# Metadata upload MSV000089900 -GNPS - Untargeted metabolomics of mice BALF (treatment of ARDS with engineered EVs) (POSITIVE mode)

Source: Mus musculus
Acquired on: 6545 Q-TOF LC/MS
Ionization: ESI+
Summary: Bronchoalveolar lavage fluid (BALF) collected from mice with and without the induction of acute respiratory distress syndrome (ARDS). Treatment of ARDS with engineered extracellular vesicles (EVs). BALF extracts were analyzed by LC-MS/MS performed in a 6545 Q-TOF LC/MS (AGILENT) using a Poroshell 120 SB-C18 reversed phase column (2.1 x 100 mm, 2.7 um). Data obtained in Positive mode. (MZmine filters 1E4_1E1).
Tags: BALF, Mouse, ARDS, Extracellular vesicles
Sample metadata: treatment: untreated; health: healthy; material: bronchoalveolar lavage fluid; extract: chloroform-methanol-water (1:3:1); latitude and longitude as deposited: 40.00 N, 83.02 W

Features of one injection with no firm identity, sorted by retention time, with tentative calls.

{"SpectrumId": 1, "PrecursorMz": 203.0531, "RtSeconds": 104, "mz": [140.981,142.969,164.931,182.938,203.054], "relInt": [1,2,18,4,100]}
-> Likely inorganic or metal-containing ion. A better scan would help confirm this.

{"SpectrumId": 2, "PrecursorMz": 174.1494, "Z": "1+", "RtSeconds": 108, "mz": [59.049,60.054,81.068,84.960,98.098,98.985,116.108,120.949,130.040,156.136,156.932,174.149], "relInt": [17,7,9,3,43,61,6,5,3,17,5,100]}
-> Ion formula C9H20NO2+; adduct and structure open. A better scan would help confirm this.

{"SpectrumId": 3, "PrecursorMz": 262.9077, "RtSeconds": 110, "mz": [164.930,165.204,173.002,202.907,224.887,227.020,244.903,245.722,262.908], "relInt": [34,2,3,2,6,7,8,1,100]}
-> Likely inorganic or metal-containing ion.

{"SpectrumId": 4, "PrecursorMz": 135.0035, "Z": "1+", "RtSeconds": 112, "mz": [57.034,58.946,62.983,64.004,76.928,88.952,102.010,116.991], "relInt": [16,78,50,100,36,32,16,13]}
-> Best ion formula, uncertain: C4H8OPS+. A better scan would help confirm this. Some main peaks are unassigned, so the spectrum may be mixed.

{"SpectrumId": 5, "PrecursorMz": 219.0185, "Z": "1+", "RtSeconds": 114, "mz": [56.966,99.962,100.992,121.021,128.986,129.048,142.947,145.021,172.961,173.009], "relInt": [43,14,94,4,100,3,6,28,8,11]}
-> Likely calcium adduct ion: CaC6H11O6+.

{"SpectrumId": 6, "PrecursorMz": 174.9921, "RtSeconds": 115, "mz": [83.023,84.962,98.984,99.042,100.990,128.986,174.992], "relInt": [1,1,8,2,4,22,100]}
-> Likely inorganic or metal-containing ion. A better scan would help confirm this.

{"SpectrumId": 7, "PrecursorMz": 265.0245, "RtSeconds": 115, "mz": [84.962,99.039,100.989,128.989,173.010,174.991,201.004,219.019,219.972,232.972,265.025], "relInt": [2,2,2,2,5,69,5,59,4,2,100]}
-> Likely calcium adduct ion: CaC7H13O8+. A better scan would help confirm this.

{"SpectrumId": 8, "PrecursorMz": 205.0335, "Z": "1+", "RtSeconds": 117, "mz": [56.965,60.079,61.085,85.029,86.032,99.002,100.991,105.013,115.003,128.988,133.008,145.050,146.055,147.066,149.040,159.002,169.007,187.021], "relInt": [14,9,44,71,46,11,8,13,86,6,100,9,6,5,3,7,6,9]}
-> No confident match or formula.

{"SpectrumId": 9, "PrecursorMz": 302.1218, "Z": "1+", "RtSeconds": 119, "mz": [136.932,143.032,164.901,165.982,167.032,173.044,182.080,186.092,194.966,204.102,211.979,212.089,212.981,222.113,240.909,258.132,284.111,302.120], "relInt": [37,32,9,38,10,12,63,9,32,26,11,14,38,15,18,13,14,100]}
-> C11H21NNaO7+; most likely C11H21NO7 as [M+Na]+. No structure assigned.

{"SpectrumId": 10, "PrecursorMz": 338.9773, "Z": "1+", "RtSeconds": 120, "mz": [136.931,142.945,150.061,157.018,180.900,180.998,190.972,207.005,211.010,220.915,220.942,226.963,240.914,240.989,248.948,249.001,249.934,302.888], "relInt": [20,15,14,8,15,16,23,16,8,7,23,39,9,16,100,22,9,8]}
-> Likely inorganic or metal-containing ion. A better scan would help confirm this.

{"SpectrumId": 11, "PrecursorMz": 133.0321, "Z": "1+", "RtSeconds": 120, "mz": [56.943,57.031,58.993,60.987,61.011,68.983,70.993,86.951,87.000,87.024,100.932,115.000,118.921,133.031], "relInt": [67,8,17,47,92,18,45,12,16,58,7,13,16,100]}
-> Best ion formula, uncertain: C5H9O2S+. Some main peaks are unassigned, so the spectrum may be mixed.

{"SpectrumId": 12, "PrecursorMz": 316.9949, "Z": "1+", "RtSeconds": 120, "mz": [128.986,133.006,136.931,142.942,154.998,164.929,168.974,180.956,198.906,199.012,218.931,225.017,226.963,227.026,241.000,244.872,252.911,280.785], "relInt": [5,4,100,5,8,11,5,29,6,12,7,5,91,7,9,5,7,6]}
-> Likely inorganic or metal-containing ion.

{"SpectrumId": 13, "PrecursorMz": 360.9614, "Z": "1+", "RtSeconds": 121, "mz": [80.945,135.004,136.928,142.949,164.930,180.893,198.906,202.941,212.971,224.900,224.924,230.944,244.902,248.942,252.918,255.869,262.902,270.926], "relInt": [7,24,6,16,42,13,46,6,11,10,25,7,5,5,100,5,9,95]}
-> Likely inorganic or metal-containing ion.

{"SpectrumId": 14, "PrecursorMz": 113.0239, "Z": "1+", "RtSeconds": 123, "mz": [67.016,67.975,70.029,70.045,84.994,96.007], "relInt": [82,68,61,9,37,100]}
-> C5H5O3+; most likely C5H4O3 as [M+H]+. No structure assigned.

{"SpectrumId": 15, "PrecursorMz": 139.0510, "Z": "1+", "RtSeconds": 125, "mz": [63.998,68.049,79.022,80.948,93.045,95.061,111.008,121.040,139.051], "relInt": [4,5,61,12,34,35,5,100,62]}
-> Likely Urocanic acid, O=C(O)C=Cc1cnc[nH]1 (C6H6N2O2, [M+H]+).
Assigned peaks: 68.049: C4H6N+ (loss of C2HNO2); 93.045: C5H5N2+ (loss of CH2O2); 95.061: C5H7N2+ (loss of CO2); 121.040: C6H5N2O+ (loss of H2O); 139.051: C6H7N2O2+ (precursor)
Ranked candidates for C6H6N2O2 [M+H]+: 0.82 Urocanic acid, O=C(O)C=Cc1cnc[nH]1; 0.18 none of these

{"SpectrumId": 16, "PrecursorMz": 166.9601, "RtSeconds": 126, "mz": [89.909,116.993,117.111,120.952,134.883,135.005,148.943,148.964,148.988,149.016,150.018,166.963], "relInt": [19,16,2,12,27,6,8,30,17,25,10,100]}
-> Likely inorganic or metal-containing ion. A better scan would help confirm this.

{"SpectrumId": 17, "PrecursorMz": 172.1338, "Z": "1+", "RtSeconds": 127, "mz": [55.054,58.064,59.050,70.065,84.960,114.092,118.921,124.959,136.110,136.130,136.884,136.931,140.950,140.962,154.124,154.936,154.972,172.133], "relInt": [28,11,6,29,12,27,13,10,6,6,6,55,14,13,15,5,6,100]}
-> C9H18NO2+; most likely C9H17NO2 as [M+H]+. No structure assigned.

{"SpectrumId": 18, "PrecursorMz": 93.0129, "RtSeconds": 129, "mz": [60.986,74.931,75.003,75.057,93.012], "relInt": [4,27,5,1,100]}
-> Likely inorganic or metal-containing ion.

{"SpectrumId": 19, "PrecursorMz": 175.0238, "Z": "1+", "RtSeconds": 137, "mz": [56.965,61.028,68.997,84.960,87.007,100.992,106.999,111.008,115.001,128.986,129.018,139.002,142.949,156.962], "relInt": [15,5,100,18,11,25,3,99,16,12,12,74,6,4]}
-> C6H7O6+; most likely C6H6O6 as [M+H]+. No structure assigned.
Assigned peaks: 61.028: C2H5O2+; 68.997: C3HO2+; 111.008: C5H3O3+ (loss of CH2O2 + H2O); 129.018: C5H5O4+ (loss of CH2O2)
Ranked candidates: 0.17 3,4-dihydroxyhexa-2,4-dienedioic acid, O=C(O)C=C(O)C(O)=CC(=O)O as [M+H]+; 0.10 Citric acid, O=C(O)CC(O)(CC(=O)O)C(=O)O as [M+H-H2O]+; 0.09 Aconitic acid, O=C(O)C=C(CC(=O)O)C(=O)O as [M+H]+; 0.03 2,4-dioxohexanedioic acid, O=C(O)CC(=O)CC(=O)C(=O)O as [M+H]+ (in silico); 0.61 none of these

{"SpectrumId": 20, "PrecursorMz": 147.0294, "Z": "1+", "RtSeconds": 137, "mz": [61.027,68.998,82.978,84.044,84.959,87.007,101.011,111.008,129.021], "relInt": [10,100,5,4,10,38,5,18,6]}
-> Likely Acetonedicarboxylic acid, O=C(O)CC(=O)CC(=O)O (C5H6O5, [M+H]+).
Assigned peaks: 68.998: C3HO2+ (loss of C2H6O3); 87.007: C3H3O3+ (loss of C2H4O2); 111.008: C5H3O3+ (loss of 2 H2O)
Ranked candidates for C5H6O5 [M+H]+: 0.77 Acetonedicarboxylic acid, O=C(O)CC(=O)CC(=O)O; 0.23 none of these

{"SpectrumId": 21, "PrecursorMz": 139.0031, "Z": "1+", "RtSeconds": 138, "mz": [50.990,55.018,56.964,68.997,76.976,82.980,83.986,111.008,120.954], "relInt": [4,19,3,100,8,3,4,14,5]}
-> Ion formula C6H3O4+; adduct and structure open. A better scan would help confirm this.
Assigned peaks: 55.018: C3H3O+ (loss of C3O3); 68.997: C3HO2+ (loss of C3H2O2); 111.008: C5H3O3+ (loss of CO)
Ranked candidates: 0.05 3-hydroxy-7-oxabicyclo[4.1.0]hepta-1(6),3-diene-2,5-dione, O=c1cc(O)c(=O)c2oc1=2 as [M+H]+; 0.04 2-hydroxy-6-oxopyran-4-carboxylic acid, O=C(O)c1cc(O)oc(=O)c1 as [M+H-H2O]+; 0.03 4-hydroxy-6-oxopyran-3-carboxylic acid, O=C(O)c1coc(=O)cc1O as [M+H-H2O]+; 0.03 cyclohex-5-ene-1,2,3,4-tetrone, O=c1ccc(=O)c(=O)c1=O as [M+H]+; 0.03 4-hydroxy-6-oxopyran-2-carboxylic acid, O=C(O)c1cc(O)cc(=O)o1 as [M+H-H2O]+; 0.82 none of these

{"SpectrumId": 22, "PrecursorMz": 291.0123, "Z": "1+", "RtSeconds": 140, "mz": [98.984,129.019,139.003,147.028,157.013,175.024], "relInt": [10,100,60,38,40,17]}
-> C6H12O11P+; most likely C6H11O11P as [M+H]+. No structure assigned.
Assigned peaks: 98.984: H4O4P+; 129.019: C5H5O4+; 157.013: C6H5O5+

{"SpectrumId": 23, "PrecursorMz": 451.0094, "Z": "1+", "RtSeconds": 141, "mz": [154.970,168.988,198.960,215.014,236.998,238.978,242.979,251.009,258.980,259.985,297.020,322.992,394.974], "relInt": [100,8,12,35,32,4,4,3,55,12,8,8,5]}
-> Likely inorganic or metal-containing ion.

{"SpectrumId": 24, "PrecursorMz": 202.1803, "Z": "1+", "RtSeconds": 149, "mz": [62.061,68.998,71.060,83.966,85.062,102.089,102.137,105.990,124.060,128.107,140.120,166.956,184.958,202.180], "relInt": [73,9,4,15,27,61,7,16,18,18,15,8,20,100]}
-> Likely 4-Hydroxy-1-(2-hydroxyethyl)-2,2,6,6-tetramethylpiperidine, CC1(C)CC(O)CC(C)(C)N1CCO (C11H23NO2, [M+H]+).

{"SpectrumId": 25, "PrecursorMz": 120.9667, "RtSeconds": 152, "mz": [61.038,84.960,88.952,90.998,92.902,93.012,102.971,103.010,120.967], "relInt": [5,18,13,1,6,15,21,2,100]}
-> Likely inorganic or metal-containing ion.
